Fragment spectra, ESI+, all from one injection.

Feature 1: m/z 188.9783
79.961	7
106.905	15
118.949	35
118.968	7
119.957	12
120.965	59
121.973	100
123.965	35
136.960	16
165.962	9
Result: Likely inorganic or metal-containing ion. (p = 0.80). tR 12.0 min.

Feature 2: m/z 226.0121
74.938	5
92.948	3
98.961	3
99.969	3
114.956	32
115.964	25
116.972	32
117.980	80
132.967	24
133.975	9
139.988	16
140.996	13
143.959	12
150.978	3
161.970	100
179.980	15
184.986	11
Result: Likely inorganic or metal-containing ion. (p = 0.80). tR 12.1 min.

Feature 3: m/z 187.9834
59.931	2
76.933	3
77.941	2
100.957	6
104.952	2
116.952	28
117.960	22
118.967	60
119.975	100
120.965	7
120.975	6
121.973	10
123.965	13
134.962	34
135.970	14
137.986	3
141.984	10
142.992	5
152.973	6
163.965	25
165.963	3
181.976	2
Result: Likely inorganic or metal-containing ion. (p = 0.80). tR 12.4 min.

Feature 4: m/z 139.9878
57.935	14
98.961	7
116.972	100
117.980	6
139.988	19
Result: Likely inorganic or metal-containing ion. (p = 0.80). tR 12.5 min.

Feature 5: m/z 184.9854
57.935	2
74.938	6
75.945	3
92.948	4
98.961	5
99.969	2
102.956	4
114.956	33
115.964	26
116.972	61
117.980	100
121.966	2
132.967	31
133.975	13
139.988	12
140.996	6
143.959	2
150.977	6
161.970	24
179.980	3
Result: Likely inorganic or metal-containing ion. (p = 0.80). tR 12.5 min.

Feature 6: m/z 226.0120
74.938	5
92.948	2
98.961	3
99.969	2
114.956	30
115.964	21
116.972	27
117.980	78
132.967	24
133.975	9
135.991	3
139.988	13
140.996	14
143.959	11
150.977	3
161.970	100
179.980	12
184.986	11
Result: Likely inorganic or metal-containing ion. (p = 0.80). tR 12.6 min.

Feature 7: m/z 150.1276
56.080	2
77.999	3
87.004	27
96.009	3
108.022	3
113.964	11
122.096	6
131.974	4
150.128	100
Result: Ion formula probably C10H16N+. tR 12.7 min.

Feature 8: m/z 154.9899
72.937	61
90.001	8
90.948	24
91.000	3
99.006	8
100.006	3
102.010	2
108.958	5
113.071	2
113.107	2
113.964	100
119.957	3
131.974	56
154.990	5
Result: Likely inorganic or metal-containing ion. (p = 0.80). tR 12.8 min.

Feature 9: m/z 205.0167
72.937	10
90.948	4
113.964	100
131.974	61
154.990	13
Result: Likely inorganic or metal-containing ion. (p = 0.80). tR 12.8 min.

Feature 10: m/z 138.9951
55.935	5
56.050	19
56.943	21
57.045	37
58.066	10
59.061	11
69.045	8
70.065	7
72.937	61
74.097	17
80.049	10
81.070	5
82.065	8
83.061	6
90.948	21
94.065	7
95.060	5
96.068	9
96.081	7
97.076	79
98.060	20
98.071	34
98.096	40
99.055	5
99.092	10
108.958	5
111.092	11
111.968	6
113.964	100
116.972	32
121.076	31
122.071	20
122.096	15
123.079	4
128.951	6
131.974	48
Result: Likely inorganic or metal-containing ion. A better scan would help confirm this. (p = 0.78). tR 12.8 min.

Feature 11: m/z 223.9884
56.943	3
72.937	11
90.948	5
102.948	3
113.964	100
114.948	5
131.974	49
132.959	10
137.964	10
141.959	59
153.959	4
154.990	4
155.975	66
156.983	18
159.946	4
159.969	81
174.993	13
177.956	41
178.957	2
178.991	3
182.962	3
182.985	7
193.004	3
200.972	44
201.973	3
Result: Likely inorganic or metal-containing ion. (p = 0.80). tR 12.8 min.

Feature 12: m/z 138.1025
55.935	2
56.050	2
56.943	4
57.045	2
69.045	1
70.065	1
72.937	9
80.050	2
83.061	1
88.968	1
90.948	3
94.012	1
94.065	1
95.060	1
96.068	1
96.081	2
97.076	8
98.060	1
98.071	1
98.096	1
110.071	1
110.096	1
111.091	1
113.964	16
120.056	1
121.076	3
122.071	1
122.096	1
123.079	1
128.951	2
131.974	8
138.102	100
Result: The ion is C7H12N3+. tR 12.8 min.

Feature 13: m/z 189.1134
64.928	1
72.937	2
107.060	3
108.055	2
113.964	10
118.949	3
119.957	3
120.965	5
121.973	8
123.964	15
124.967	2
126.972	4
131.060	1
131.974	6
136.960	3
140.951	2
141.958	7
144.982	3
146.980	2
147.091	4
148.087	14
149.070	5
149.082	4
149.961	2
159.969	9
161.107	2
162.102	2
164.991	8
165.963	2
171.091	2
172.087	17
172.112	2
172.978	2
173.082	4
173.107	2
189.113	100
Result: Ion formula probably C10H13N4+. tR 12.8 min.

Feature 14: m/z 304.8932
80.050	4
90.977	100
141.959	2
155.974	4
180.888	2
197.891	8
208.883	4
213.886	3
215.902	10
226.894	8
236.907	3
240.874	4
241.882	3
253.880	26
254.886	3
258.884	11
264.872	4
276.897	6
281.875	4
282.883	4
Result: Likely inorganic or metal-containing ion. (p = 0.80). tR 12.8 min.

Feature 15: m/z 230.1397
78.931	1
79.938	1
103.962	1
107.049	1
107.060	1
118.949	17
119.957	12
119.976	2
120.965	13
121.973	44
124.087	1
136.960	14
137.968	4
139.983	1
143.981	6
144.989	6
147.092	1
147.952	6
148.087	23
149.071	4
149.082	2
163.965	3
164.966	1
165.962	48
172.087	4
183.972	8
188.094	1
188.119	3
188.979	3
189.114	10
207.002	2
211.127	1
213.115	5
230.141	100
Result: Ion formula probably C12H16N5+. A better scan would help confirm this. Some main peaks are unassigned, so the spectrum may be mixed. tR 12.8 min.

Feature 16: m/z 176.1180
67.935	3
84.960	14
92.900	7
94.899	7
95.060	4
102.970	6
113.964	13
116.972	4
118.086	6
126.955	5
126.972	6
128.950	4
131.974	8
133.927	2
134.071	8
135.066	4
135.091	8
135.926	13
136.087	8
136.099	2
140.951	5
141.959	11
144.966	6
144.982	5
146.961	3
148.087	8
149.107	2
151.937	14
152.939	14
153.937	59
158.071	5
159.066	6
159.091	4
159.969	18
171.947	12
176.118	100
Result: Ion formula probably C10H14N3+. tR 12.8 min.

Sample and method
Mass spectrometer: Q Exactive
Sample metadata: method: Kinetex 1.7 um C18; run type: blank
Title: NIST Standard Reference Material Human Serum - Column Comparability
Keywords: GNPS, NIST, Serum, Chromatography
Repository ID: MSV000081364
